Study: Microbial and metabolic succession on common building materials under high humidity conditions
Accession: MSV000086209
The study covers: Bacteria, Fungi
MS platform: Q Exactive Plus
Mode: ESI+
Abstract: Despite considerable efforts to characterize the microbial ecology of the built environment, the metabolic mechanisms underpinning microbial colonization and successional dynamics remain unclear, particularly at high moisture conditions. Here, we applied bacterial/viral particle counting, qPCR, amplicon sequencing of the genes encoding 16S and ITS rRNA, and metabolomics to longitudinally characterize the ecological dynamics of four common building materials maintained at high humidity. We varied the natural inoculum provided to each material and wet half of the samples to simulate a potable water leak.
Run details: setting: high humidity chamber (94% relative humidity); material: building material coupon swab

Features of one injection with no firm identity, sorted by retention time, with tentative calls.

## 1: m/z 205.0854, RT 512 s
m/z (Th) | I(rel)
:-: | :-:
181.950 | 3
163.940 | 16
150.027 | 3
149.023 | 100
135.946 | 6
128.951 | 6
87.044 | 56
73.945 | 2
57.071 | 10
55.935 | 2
Tentatively Monobutyl phthalate, CCCCOC(=O)c1ccccc1C(=O)O (C12H14O4, [M+H-H2O]+).
Chance of each structure for C12H14O4 [M+H-H2O]+: Monobutyl phthalate, CCCCOC(=O)c1ccccc1C(=O)O, p=0.65; other, p=0.35
Peak assignments: 57.071 C4H9+; 87.044 C4H7O2+; 149.023 C8H5O3+

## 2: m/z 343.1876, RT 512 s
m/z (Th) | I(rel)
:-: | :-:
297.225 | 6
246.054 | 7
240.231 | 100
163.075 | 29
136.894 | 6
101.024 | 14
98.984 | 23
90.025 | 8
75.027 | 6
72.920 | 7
Ion formula C19H28NaO4+; adduct and structure open. Another ion of the same compound would help confirm this. Some main peaks are unassigned, so the spectrum may be mixed.

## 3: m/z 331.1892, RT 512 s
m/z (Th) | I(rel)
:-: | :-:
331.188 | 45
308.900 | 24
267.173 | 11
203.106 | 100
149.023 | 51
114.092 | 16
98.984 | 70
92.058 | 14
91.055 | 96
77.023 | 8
Likely 15-Hydroxy-7-oxodehydroabietic acid, CC(C)(O)c1ccc2c(c1)C(=O)CC1C(C)(C(=O)O)CCCC21C (C20H26O4, [M+H]+). Class: Prenol lipids.
Chance of each structure for C20H26O4 [M+H]+: 15-Hydroxy-7-oxodehydroabietic acid, CC(C)(O)c1ccc2c(c1)C(=O)CC1C(C)(C(=O)O)CCCC21C, p=0.71; other, p=0.29
Peak assignments: 77.023 C2H5O3+; 91.055 C7H7+; 149.023 C8H5O3+; 203.106 C13H15O2+; 267.173 C19H23O+; 331.188 C20H27O4+ (precursor)

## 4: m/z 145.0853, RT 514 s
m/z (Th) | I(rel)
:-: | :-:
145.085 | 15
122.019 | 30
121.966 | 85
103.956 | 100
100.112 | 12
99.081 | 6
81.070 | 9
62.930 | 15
Tentative composition C7H13O3+. This scan alone may not settle the call. Some main peaks are unassigned, so the spectrum may be mixed.

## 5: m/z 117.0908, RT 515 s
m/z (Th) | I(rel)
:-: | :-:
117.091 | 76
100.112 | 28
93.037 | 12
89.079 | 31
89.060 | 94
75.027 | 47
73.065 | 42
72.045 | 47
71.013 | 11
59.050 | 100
Tentative composition C6H13O2+. Possibly formed in the source.
Peak assignments: 59.050 C3H7O+; 73.065 C4H9O+; 89.060 C4H9O2+; 117.091 C6H13O2+ (precursor)

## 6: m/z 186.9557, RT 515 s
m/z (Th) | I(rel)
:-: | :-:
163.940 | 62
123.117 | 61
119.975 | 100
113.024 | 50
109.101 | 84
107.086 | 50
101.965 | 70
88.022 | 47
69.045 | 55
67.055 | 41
Likely inorganic or metal-containing ion. This scan alone may not settle the call.

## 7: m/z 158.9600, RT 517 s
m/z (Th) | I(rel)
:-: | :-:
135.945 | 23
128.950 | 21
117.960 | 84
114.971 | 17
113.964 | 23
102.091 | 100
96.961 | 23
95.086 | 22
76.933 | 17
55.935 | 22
Likely inorganic or metal-containing ion.

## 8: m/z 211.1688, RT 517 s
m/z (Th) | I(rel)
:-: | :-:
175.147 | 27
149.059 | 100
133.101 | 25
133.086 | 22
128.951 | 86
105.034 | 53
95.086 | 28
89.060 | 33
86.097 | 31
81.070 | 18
Precursor loses 2 H2O to 175.147. Small ions: 95.086 C7H11+, 89.060 C4H9O2+, 81.070 C6H9+. Formula: undetermined. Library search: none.

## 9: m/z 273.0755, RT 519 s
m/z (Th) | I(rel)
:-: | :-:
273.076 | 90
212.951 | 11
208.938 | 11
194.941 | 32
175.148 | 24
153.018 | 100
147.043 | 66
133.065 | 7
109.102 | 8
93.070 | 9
Tentatively naringenin, O=C1CC(c2ccc(O)cc2)Oc2cc(O)cc(O)c21 or a related isomer (C15H12O5, [M+H]+).
Chance of each structure for C15H12O5 [M+H]+: naringenin, O=C1CC(c2ccc(O)cc2)Oc2cc(O)cc(O)c21, p=0.27; Naringenin chalcone, O=C(C=Cc1ccc(O)cc1)c1c(O)cc(O)cc1O, p=0.10; other, p=0.63
Peak assignments: 93.070 C7H9+; 133.065 C9H9O+; 147.043 C9H7O2+; 153.018 C7H5O4+; 273.076 C15H13O5+ (precursor)

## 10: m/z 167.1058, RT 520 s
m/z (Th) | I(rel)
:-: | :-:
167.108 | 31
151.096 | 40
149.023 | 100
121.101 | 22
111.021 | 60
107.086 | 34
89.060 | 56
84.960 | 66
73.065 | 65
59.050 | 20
Tentative composition C10H15O2+. Some main peaks are unassigned, so the spectrum may be mixed.

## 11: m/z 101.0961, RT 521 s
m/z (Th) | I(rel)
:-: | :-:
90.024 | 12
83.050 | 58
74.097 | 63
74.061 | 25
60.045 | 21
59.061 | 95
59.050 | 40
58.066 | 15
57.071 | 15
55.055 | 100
Likely formula C6H12O ([M+H]+, ion C6H13O+).

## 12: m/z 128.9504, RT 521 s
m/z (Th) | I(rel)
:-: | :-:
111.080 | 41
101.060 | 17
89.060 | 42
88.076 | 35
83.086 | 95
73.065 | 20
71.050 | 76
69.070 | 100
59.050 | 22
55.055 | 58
Formula: undetermined. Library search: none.

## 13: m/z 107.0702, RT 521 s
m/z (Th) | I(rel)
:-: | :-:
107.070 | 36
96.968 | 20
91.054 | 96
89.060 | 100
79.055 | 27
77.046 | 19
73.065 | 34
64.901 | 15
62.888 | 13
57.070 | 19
Likely formula C4H10O3 ([M+H]+, ion C4H11O3+).

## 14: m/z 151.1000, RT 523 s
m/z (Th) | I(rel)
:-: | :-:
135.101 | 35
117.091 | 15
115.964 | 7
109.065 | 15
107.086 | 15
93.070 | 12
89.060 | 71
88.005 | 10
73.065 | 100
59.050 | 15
Small ions: 107.086 C8H11+, 93.070 C7H9+. Formula: undetermined. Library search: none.

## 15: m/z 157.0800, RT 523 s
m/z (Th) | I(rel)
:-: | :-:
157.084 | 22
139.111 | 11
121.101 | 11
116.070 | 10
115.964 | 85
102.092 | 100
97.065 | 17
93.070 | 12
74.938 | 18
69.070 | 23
Small ions: 93.070 C7H9+, 69.070 C5H9+. Formula: undetermined. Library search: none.
